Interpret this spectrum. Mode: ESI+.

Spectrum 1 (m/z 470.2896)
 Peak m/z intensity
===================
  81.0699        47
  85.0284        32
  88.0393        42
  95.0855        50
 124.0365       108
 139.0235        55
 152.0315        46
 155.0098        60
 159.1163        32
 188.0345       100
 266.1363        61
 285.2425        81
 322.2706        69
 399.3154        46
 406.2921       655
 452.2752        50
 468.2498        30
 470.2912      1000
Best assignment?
Small ions: 95.0855 C7H11+, 88.0393 C3H6NO2+, 81.0699 C6H9+. No formula scored well. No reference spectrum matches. tR 5.8 min.

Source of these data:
Source given for the study: environmental samples
Mass spectrometer: Q Exactive
Method: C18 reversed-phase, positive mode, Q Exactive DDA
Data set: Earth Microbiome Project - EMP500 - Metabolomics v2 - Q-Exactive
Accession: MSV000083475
